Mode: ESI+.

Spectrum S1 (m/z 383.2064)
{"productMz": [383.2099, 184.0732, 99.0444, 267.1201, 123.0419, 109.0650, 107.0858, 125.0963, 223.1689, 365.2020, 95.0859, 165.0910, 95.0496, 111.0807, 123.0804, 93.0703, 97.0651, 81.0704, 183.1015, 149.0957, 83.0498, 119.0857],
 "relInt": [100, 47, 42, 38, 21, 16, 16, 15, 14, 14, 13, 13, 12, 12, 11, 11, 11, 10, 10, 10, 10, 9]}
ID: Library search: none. Formula: undetermined. Small ions: 119.0857 C9H11+, 111.0807 C7H11O+, 109.0650 C7H9O+, 107.0858 C8H11+, 99.0444 C5H7O2+, 97.0651 C6H9O+, 95.0859 C7H11+, 95.0496 C6H7O+, 93.0703 C7H9+, 83.0498 C5H7O+, 81.0704 C6H9+. RT = 3.1 min

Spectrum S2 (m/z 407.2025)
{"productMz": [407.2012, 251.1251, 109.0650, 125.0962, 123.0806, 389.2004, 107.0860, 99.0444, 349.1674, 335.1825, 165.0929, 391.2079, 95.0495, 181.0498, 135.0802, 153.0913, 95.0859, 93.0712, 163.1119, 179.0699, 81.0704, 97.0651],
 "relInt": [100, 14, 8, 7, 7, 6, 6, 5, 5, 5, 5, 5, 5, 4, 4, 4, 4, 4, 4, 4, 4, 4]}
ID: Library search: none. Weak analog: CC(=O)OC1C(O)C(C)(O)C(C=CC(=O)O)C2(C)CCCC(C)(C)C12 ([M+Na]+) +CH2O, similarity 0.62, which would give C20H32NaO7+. Formula: undetermined. Small ions: 163.1119 C11H15O+, 153.0913 C9H13O2+, 135.0802 C9H11O+, 109.0650 C7H9O+, 107.0860 C8H11+, 99.0444 C5H7O2+, 97.0651 C6H9O+, 95.0859 C7H11+, 95.0495 C6H7O+, 81.0704 C6H9+. RT = 3.1 min

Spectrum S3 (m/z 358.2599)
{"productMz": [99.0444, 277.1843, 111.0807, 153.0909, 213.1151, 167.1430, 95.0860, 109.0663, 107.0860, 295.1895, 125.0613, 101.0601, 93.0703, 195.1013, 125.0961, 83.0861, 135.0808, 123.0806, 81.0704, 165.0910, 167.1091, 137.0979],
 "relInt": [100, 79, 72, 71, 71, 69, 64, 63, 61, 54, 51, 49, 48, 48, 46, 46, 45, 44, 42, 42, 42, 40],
 "annotation": ["C5H7O2+", "", "C7H11O+", "C9H13O2+", "", "C11H19O+", "C7H11+", "", "C8H11+", "C17H27O4+", "", "C5H9O2+", "C7H9+", "C11H15O3+", "", "C6H11+", "C9H11O+", "", "C6H9+", "C10H13O2+", "", ""]}
ID: Tentative composition C19H36NO5+. RT = 3.0 min

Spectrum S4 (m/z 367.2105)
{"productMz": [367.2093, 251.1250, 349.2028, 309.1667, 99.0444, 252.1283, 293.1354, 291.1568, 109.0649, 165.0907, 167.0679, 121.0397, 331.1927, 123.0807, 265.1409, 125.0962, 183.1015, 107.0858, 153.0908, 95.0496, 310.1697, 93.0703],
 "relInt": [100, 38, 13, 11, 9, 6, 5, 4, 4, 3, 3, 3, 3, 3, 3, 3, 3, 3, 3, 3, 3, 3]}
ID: Reads as magnesium adduct ion (MgC16H36O5Cl+). RT = 3.1 min

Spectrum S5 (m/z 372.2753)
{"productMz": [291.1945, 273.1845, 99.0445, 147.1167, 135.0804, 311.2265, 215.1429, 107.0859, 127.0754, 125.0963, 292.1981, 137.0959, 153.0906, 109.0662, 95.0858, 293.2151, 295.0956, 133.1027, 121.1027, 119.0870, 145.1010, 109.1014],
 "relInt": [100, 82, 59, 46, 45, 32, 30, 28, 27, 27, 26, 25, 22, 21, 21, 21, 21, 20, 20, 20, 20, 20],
 "annotation": ["C18H27O3+", "C18H25O2+", "C5H7O2+", "C11H15+", "C9H11O+", "", "", "C8H11+", "C7H11O2+", "", "", "C9H13O+", "C9H13O2+", "", "C7H11+", "", "", "", "", "", "C11H13+", "C8H13+"]}
ID: Ion C20H38NO5+, likely [M+NH4]+ of C20H34O5; structure open. A better scan would help confirm this. RT = 3.2 min

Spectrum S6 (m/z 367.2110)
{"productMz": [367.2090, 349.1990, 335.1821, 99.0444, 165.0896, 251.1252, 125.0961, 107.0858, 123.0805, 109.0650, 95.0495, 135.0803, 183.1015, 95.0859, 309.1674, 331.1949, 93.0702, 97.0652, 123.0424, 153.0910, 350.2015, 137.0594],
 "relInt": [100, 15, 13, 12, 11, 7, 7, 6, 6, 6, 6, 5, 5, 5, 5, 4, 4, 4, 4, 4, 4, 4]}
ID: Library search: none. Formula: undetermined. Small ions: 135.0803 C9H11O+, 109.0650 C7H9O+, 107.0858 C8H11+, 99.0444 C5H7O2+, 97.0652 C6H9O+, 95.0859 C7H11+, 95.0495 C6H7O+, 93.0702 C7H9+. RT = 3.2 min

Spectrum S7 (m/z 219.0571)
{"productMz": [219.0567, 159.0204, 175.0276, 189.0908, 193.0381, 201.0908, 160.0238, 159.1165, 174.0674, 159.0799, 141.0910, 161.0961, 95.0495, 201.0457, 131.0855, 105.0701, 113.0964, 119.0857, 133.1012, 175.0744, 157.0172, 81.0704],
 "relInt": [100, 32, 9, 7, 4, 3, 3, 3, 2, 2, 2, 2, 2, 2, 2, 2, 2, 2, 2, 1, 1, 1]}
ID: Composition C12H12O2P+; not identified further. A better scan would help confirm this. RT = 3.0 min

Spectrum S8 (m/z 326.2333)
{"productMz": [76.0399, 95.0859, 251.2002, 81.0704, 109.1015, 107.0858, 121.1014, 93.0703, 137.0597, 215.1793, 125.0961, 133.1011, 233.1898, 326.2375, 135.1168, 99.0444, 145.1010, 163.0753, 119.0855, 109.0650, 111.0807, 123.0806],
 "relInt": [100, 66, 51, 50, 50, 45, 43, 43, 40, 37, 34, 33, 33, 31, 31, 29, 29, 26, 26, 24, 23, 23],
 "annotation": ["C2H6NO2+", "C7H11+", "C16H27O2+", "C6H9+", "C8H13+", "C8H11+", "C9H13+", "C7H9+", "C8H9O2+", "C16H23+", "", "C10H13+", "C16H25O+", "", "C10H15+", "C5H7O2+", "C11H13+", "C10H11O2+", "C9H11+", "C7H9O+", "C7H11O+", ""]}
ID: Tentative composition C18H32NO4+. A better scan would help confirm this. RT = 3.2 min

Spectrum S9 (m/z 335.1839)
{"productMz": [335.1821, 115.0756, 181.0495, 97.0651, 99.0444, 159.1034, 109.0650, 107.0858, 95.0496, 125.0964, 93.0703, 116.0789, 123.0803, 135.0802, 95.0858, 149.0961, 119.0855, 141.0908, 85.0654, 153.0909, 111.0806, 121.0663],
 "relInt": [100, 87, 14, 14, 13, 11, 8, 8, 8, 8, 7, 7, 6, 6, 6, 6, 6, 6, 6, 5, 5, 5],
 "annotation": ["C17H28NaO5+ precursor", "C6H11O2+", "C9H9O4+", "C6H9O+", "C5H7O2+", "", "C7H9O+", "C8H11+", "C6H7O+", "", "C7H9+", "", "", "C9H11O+", "C7H11+", "C10H13O+", "C9H11+", "C8H13O2+", "C5H9O+", "C9H13O2+", "C7H11O+", ""]}
ID: Tentative composition C17H28NaO5+. A better scan would help confirm this. RT = 3.1 min

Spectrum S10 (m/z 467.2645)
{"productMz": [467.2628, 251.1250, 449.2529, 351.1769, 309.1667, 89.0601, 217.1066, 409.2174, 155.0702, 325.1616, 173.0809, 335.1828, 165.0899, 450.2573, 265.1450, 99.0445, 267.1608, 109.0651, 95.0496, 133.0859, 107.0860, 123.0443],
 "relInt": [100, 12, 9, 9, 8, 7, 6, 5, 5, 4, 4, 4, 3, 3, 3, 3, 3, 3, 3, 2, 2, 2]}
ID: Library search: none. Formula: undetermined. Small ions: 155.0702 C8H11O3+, 133.0859 C6H13O3+, 123.0443 C7H7O2+, 109.0651 C7H9O+, 107.0860 C8H11+, 99.0445 C5H7O2+, 95.0496 C6H7O+, 89.0601 C4H9O2+. Possible markers: 133.0859 (polyethylene glycol unit), 89.0601 (polyethylene glycol unit). RT = 3.2 min

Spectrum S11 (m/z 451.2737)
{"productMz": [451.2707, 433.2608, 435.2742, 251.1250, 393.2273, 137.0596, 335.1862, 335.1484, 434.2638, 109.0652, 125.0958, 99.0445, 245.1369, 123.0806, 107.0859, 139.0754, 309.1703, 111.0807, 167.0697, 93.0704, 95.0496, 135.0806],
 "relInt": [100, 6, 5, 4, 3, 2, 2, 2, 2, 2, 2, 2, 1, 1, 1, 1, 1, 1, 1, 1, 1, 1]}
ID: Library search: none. Formula: undetermined. Small ions: 135.0806 C9H11O+, 111.0807 C7H11O+, 109.0652 C7H9O+, 107.0859 C8H11+, 99.0445 C5H7O2+, 95.0496 C6H7O+, 93.0704 C7H9+. RT = 3.2 min

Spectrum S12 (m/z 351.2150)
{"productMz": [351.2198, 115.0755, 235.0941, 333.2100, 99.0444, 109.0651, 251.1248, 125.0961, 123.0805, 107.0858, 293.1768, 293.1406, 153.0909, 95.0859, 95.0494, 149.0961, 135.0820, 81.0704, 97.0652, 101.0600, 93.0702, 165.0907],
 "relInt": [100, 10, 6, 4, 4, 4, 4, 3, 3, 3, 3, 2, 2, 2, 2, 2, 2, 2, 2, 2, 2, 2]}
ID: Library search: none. Formula: undetermined. Small ions: 149.0961 C10H13O+, 115.0755 C6H11O2+, 109.0651 C7H9O+, 107.0858 C8H11+, 101.0600 C5H9O2+, 99.0444 C5H7O2+, 97.0652 C6H9O+, 95.0859 C7H11+, 95.0494 C6H7O+, 93.0702 C7H9+, 81.0704 C6H9+. RT = 3.1 min

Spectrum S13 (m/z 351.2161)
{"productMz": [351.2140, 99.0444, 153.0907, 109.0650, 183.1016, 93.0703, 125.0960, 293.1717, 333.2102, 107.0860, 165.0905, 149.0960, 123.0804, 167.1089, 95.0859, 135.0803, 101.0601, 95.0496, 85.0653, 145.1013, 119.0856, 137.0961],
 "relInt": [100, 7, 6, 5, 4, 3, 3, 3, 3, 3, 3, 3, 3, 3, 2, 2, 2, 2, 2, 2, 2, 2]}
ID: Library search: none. Ranked ion formulas (unconfirmed): C20H31O5+ 0.66. Under C20H31O5+: main product ions: 183.1016 C10H15O3+, 165.0905 C10H13O2+, 153.0907 C9H13O2+, 149.0960 C10H13O+, 145.1013 C11H13+, 137.0961 C9H13O+, 135.0803 C9H11O+, 119.0856 C9H11+, 109.0650 C7H9O+, 107.0860 C8H11+, 101.0601 C5H9O2+, 99.0444 C5H7O2+, 95.0859 C7H11+, 95.0496 C6H7O+, 93.0703 C7H9+, 85.0653 C5H9O+. RT = 3.2 min

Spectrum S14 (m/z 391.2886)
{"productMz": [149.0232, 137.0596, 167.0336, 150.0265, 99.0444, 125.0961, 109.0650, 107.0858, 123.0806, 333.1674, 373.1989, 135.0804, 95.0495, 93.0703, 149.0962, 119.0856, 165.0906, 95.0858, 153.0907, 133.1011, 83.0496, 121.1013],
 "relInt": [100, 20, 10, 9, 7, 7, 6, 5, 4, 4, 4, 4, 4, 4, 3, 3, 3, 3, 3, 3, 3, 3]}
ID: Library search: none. Ranked ion formulas (unconfirmed): C21H43O4S+ 0.17. Small ions: 109.0650 C7H9O+, 107.0858 C8H11+, 99.0444 C5H7O2+. RT = 3.2 min

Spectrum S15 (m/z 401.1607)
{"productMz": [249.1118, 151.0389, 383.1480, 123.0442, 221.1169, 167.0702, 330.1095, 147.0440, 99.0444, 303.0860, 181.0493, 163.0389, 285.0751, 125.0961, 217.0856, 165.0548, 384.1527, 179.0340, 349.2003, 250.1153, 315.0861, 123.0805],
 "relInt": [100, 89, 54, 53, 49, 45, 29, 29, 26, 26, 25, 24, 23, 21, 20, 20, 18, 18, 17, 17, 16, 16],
 "annotation": ["C14H17O4+", "C8H7O3+", "C22H23O6+", "C7H7O2+", "C13H17O3+", "C9H11O3+", "C18H18O6+•", "C9H7O2+", "C5H7O2+", "C16H15O6+", "C9H9O4+", "C9H7O3+", "C16H13O5+", "", "C13H13O3+", "C9H9O3+", "", "C9H7O4+", "", "", "C17H15O6+", ""]}
ID: Tentative composition C22H25O7+. A better scan would help confirm this. RT = 3.2 min

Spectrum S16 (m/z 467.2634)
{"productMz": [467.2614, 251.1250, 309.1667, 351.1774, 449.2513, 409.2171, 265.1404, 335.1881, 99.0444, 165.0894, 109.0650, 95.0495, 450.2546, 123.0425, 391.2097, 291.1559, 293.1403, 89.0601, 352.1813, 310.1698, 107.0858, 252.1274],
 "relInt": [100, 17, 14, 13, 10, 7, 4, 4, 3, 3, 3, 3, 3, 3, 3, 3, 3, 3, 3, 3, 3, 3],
 "annotation": ["C23H40NaO8+ precursor", "C12H20NaO4+", "C15H26NaO5+", "C17H28NaO6+", "C23H38NaO7+", "", "C13H22NaO4+", "", "C5H7O2+", "C8H14NaO2+", "C7H9O+", "C6H7O+", "", "C5H8NaO2+", "C20H32NaO6+", "C15H24NaO4+", "", "C4H9O2+", "", "", "C8H11+", ""]}
ID: Tentative composition C23H40NaO8+. A better scan would help confirm this. RT = 3.3 min

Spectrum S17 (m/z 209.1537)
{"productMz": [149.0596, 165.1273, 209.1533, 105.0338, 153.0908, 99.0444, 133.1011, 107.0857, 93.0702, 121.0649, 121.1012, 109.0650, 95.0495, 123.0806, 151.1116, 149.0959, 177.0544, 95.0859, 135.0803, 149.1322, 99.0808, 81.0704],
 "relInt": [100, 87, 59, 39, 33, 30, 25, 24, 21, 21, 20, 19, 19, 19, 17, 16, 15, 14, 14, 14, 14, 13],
 "annotation": ["", "C11H17O+", "C13H21O2+ precursor", "C7H5O+", "C9H13O2+", "C5H7O2+", "C10H13+", "C8H11+", "C7H9+", "C8H9O+", "C9H13+", "C7H9O+", "C6H7O+", "", "C10H15O+", "C10H13O+", "", "C7H11+", "C9H11O+", "C11H17+", "C6H11O+", "C6H9+"]}
ID: Ion C13H21O2+, likely [M+H]+ of C13H20O2; structure open. RT = 3.2 min

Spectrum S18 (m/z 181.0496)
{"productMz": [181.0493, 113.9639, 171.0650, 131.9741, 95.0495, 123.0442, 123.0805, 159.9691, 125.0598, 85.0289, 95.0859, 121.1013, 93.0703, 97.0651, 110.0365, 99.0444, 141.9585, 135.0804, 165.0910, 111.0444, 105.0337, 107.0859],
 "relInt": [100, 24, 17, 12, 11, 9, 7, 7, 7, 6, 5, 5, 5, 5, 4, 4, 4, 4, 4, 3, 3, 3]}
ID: Composition C9H9O4+; not identified further. RT = 3.2 min

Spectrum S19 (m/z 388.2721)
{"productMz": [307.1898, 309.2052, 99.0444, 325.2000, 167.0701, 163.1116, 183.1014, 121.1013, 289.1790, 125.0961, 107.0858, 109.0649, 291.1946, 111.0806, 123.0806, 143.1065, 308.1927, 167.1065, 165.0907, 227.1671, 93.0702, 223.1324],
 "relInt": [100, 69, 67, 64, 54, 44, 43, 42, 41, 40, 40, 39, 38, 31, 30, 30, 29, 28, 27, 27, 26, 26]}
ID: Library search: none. Formula: undetermined. Small ions: 163.1116 C11H15O+, 143.1065 C8H15O2+, 121.1013 C9H13+, 111.0806 C7H11O+, 109.0649 C7H9O+, 107.0858 C8H11+, 99.0444 C5H7O2+, 93.0702 C7H9+. RT = 3.1 min

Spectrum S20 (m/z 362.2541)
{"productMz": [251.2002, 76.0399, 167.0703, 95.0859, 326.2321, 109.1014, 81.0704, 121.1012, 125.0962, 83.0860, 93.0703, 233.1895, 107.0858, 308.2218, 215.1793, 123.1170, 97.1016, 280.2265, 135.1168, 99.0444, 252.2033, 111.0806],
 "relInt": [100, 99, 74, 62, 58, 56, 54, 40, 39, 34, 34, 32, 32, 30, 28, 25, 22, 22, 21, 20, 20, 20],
 "annotation": ["C16H27O2+", "C2H6NO2+", "C9H11O3+", "C7H11+", "C18H32NO4+", "C8H13+", "C6H9+", "C9H13+", "", "C6H11+", "C7H9+", "C16H25O+", "C8H11+", "C18H30NO3+", "C16H23+", "C9H15+", "C7H13+", "C17H30NO2+", "C10H15+", "C5H7O2+", "", "C7H11O+"]}
ID: Ion C18H36NO6+, likely [M+H]+ of C18H35NO6; structure open. Class: Carboxylic acids and derivatives. A better scan would help confirm this. RT = 3.1 min.
Ranked candidates for C18H35NO6 [M+H]+: 15% O=C(O)CNC(=O)CCCCCCCC(O)C(O)CCCCCCO (in silico) | 85% other

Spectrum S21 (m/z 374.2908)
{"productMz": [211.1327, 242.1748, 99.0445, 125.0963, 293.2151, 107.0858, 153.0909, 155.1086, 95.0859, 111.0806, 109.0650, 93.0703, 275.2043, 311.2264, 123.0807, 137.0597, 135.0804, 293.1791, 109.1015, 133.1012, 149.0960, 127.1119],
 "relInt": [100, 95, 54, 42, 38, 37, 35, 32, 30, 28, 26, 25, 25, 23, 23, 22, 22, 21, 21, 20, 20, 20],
 "annotation": ["", "C13H24NO3+", "C5H7O2+", "", "", "C8H11+", "C9H13O2+", "", "C7H11+", "C7H11O+", "C7H9O+", "C7H9+", "", "", "", "C8H9O2+", "C9H11O+", "", "C8H13+", "C10H13+", "C10H13O+", "C8H15O+"]}
ID: Tentative composition C20H40NO5+. A better scan would help confirm this. RT = 3.1 min

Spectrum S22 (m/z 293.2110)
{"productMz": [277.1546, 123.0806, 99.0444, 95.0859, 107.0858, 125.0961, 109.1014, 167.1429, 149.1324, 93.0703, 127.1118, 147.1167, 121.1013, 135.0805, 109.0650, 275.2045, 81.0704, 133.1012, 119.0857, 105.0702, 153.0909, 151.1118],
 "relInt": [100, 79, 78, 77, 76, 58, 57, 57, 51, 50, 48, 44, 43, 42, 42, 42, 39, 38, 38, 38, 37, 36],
 "annotation": ["", "", "C5H7O2+", "C7H11+", "C8H11+", "", "C8H13+", "C11H19O+", "C11H17+", "C7H9+", "C8H15O+", "C11H15+", "C9H13+", "C9H11O+", "C7H9O+", "", "C6H9+", "C10H13+", "C9H11+", "C8H9+", "C9H13O2+", "C10H15O+"]}
ID: Composition C18H29O3+; not identified further. RT = 3.1 min

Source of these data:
Listed for the study as a whole: Homo sapiens, environmental samples
MS platform: Orbitrap (Q-Exactive)
Study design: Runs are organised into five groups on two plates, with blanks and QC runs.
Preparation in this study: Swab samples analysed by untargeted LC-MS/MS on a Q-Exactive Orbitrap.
Material: swab
MassIVE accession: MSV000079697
